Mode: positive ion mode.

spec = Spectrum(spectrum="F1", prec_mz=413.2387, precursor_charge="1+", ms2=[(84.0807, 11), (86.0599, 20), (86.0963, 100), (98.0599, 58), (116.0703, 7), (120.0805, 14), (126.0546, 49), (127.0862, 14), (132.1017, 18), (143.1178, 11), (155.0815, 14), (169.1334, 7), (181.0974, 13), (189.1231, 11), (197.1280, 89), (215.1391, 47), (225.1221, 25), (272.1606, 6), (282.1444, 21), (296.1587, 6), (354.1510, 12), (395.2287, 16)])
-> Mass differences fit H2O to 395.2287. Best ion formula, uncertain: C19H33N4O6+. Elutes at 2.5 min.

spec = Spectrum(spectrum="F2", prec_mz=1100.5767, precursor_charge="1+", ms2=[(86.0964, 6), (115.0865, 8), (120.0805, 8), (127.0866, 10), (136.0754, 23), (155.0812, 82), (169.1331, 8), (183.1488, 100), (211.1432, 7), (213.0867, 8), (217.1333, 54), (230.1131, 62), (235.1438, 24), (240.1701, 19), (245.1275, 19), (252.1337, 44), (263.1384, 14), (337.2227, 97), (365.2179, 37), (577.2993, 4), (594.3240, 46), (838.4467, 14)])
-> [M+H]+ of C55H77N11O13; a weak lead is CCC(C)C(NC(=O)C1CCCN1C(=O)CNC(=O)C1CCCN1C(=O)C(Cc1ccccc1)NC(=O)C1CCCN1C(=O)C(Cc1ccc(O)cc1)NC(=O)C(N)C(C)C)C(=O)N1CCCC1C(=O)NC(CC(N)=O)C(=O)O or something close to it. Elutes at 2.7 min.
Ranked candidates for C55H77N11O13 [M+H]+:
CCC(C)C(NC(=O)C1CCCN1C(=O)CNC(=O)C1CCCN1C(=O)C(Cc1ccccc1)NC(=O)C1CCCN1C(=O)C(Cc1ccc(O)cc1)NC(=O)C(N)C(C)C)C(=O)N1CCCC1C(=O)NC(CC(N)=O)C(=O)O (0.20)
not listed (0.80)

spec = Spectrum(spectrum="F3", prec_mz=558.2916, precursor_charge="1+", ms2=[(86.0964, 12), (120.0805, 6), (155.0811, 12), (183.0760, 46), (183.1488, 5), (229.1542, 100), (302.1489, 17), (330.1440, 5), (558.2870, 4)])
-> Ion C28H40N5O7+, likely [M+H]+ of C28H39N5O7; structure open. Likely class: Polypeptides. This scan alone may not settle the call. Elutes at 3.0 min.
Ranked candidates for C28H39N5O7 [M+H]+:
CCC(C)C(NC(=O)C1CCCN1C(=O)C(Cc1ccccc1)NC(=O)C(C)NC(=O)C1CCC(=O)N1)C(=O)O (in silico) (0.08)
CC(C)CC(NC(=O)C1CCCN1C(=O)C(Cc1ccccc1)NC(=O)C(C)NC(=O)C1CCC(=O)N1)C(=O)O (in silico) (0.05)
not listed (0.87)

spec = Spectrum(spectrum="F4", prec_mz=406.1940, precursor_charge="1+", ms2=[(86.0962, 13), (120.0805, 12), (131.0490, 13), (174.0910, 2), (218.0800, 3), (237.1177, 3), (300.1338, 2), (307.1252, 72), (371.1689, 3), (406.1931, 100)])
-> By mass alone: 120.0805 C8H10N+, 86.0962 C5H12N+. Commonly read as 120.0805 (phenylalanine immonium), 86.0962 (leucine or isoleucine immonium), though other structures fit. Formula: undetermined. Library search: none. Elutes at 3.0 min.

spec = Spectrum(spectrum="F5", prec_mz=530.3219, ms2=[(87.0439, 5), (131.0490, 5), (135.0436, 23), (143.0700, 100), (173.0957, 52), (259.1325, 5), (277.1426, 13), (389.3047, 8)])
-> The ion is C27H49NO7P+. Likely class: Glycerophospholipids. This scan alone may not settle the call. Elutes at 5.2 min.

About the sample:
Sample origin: Homo sapiens
MS platform: Q Exactive
Sample metadata: extract: methanol-water (1:1); clinical group: no disease reported; material: tooth powder; method: C18 reverse phase, ESI positive, Q Exactive
Study: phase2 1000 teeth
Tags: Teeth, Stains
Repository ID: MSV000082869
